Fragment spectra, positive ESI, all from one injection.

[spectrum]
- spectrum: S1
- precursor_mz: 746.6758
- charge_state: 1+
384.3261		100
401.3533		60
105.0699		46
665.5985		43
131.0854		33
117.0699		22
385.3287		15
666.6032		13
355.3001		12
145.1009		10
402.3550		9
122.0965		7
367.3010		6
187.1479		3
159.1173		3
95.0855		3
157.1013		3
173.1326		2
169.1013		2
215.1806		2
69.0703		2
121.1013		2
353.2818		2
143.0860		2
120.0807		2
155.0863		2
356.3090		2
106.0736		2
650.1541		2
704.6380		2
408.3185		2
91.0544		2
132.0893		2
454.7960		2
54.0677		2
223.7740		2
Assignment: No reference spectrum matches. Formula: undetermined. RT 193 s.

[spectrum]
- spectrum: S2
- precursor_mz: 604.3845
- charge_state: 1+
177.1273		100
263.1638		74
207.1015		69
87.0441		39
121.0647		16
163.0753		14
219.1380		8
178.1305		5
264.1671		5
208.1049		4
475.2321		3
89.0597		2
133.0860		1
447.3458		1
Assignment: [M+NH4]+ of C34H50O8; best candidate, uncertain: Cc1cc(CCC(=O)OCCOCCOCCOC(=O)CCc2cc(C)c(O)c(C(C)(C)C)c2)cc(C(C)(C)C)c1O. Estimated probability 0.65. RT 200 s.
Assigned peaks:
  263.1638 C16H23O3+
  219.1380 C14H19O2+
  207.1015 C12H15O3+
  177.1273 C12H17O+
  163.0753 C10H11O2+
  121.0647 C8H9O+
  87.0441 C4H7O2+
Ranked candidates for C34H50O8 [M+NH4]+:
  Cc1cc(CCC(=O)OCCOCCOCCOC(=O)CCc2cc(C)c(O)c(C(C)(C)C)c2)cc(C(C)(C)C)c1O 65%
  none of these 35%

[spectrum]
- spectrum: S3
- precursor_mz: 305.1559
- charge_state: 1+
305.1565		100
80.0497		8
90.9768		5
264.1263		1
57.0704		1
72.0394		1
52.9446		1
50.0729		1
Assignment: Composition C12H26NaO7+; not identified further. This ion alone may not settle the call. RT 192 s.

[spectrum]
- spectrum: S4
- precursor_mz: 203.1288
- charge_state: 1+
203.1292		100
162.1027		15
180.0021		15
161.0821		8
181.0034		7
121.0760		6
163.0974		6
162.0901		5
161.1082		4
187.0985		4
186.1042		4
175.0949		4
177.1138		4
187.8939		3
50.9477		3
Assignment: Ion formula probably C11H15N4+. Estimated probability 0.88. RT 198 s.
Assigned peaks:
  203.1292 precursor
  187.0985 C10H11N4+ (CH4 lost)
  163.0974 C8H11N4+ (C3H4 lost)
  162.1027 C9H12N3+ (C2H3N lost)
  162.0901 C8H10N4+•
  161.1082 C10H13N2+ (CH2N2 lost)
  161.0821 C8H9N4+ (C3H6 lost)
  121.0760 C7H9N2+ (C4H6N2 lost)

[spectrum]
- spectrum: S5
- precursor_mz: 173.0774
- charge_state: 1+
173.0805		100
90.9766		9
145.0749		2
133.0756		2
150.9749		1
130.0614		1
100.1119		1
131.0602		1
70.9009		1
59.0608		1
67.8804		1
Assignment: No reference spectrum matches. Formula: undetermined. RT 200 s.

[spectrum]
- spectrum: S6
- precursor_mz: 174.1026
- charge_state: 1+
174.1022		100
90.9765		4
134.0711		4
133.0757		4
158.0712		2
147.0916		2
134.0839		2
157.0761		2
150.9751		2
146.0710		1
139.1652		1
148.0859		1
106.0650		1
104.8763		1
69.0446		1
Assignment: Ion formula probably C10H12N3+. Estimated probability 0.81. RT 196 s.
Assigned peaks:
  174.1022 precursor
  158.0712 C9H8N3+ (CH4 lost)
  157.0761 C10H9N2+ (NH3 lost)
  148.0859 C8H10N3+ (C2H2 lost)
  147.0916 C9H11N2+ (HCN lost)
  146.0710 C8H8N3+ (C2H4 lost)
  134.0839 C8H10N2+•
  134.0711 C7H8N3+ (C3H4 lost)
  133.0757 C8H9N2+ (C2H3N lost)
  106.0650 C7H8N+ (C3H4N2 lost)
  69.0446 C3H5N2+

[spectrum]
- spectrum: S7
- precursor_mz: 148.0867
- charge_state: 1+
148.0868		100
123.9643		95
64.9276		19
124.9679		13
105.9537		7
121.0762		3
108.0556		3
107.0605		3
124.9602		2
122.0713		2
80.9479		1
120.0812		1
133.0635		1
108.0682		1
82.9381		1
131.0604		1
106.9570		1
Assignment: Composition C8H10N3+; not identified further. This ion alone may not settle the call. RT 196 s.

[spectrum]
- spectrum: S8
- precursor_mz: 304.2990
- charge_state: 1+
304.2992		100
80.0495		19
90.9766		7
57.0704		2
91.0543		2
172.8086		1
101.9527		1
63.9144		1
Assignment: [M]+ of C21H38N; probably Cetylpyridinium, CCCCCCCCCCCCCCCC[n+]1ccccc1 or a near isomer. Estimated probability 0.84. RT 201 s.
Assigned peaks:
  304.2992 precursor
  91.0543 C7H7+
  80.0495 C5H6N+
  57.0704 C4H9+
Ranked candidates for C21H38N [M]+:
  Cetylpyridinium, CCCCCCCCCCCCCCCC[n+]1ccccc1 46%
  none of these 54%

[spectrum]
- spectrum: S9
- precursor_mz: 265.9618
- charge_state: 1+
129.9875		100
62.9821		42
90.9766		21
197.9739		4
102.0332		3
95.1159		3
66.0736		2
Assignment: Likely inorganic or metal-containing ion. Estimated probability 0.80. RT 194 s.

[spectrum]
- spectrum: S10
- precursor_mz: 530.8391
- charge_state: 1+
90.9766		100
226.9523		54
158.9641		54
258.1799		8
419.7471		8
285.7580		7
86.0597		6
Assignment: Likely salt cluster ion: C5H9O12Cl2Na7K+. Estimated probability 0.85. RT 193 s.

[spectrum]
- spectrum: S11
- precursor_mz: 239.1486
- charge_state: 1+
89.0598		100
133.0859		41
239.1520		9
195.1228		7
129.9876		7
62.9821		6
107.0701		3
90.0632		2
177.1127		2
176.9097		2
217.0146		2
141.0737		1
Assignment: [M+H]+ of C10H22O6; probably pentaethylene glycol, OCCOCCOCCOCCOCCO or a near isomer. Class: Organooxygen compounds. Estimated probability 0.81. RT 194 s.
Assigned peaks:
  195.1228 C8H19O5+ (C2H4O lost)
  133.0859 C6H13O3+
  89.0598 C4H9O2+
Ranked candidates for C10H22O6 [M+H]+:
  pentaethylene glycol, OCCOCCOCCOCCOCCO 44%
  none of these 56%

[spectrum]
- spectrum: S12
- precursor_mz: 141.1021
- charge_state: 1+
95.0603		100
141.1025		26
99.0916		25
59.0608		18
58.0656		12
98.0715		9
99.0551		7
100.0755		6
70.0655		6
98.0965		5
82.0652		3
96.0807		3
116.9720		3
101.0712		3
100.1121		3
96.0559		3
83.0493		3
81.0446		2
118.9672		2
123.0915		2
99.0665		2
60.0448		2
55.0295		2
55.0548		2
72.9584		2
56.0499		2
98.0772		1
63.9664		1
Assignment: Ion C7H13N2O+, likely [M+H]+ of C7H12N2O; structure open. Estimated probability 0.71. RT 203 s.
Assigned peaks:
  141.1025 precursor
  100.0755 C5H10NO+ (C2H3N lost)
  99.0916 C5H11N2+ (C2H2O lost)
  99.0551 C4H7N2O+ (C3H6 lost)
  98.0965 C6H12N+ (HNCO lost)
  95.0603 C5H7N2+ (C2H6O lost)
  70.0655 C4H8N+ (C3H5NO lost)
  59.0608 C2H7N2+ (C5H6O lost)
  58.0656 C3H8N+ (C4H5NO lost)

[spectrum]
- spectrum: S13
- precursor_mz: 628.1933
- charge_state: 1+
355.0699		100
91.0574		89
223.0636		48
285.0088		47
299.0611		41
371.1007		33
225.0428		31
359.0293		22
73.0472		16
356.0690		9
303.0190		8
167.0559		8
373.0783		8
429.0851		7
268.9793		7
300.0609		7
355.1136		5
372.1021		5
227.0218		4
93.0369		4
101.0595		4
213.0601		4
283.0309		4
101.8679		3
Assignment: Likely siloxane background ion. Estimated probability 0.95. RT 196 s.

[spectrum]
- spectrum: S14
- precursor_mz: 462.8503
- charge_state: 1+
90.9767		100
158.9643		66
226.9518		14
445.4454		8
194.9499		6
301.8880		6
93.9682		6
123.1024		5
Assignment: Likely salt cluster ion: C4H8O10Cl2Na6K+. Estimated probability 0.87. RT 201 s.

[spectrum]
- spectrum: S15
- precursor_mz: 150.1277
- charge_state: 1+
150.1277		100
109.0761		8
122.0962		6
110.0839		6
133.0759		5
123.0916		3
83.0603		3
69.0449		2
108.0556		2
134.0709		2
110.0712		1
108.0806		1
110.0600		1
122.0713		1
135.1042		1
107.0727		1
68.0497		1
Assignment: Composition C10H16N+; not identified further. RT 195 s.

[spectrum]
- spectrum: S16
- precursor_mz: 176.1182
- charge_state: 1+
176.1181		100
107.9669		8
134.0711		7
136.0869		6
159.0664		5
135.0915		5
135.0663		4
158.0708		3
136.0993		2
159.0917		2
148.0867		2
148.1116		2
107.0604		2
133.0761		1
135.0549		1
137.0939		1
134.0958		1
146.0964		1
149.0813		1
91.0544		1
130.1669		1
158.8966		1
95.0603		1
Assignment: Composition C10H14N3+; not identified further. Estimated probability 0.99. RT 191 s.
Assigned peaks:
  176.1181 precursor
  159.0917 C10H11N2+ (NH3 lost)
  148.0867 C8H10N3+ (C2H4 lost)
  136.0993 C8H12N2+•
  136.0869 C7H10N3+ (C3H4 lost)
  135.0915 C8H11N2+ (C2H3N lost)
  134.0958 C9H12N+ (CH2N2 lost)
  134.0711 C7H8N3+ (C3H6 lost)
  133.0761 C8H9N2+ (C2H5N lost)
  107.0604 C6H7N2+ (C4H7N lost)
  95.0603 C5H7N2+ (C5H7N lost)
  91.0544 C7H7+ (C3H7N3 lost)

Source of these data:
Acquired on: Q Exactive
This injection: method: C18 Polar column, Q Exactive, LC-MS/MS; run type: blank
Title: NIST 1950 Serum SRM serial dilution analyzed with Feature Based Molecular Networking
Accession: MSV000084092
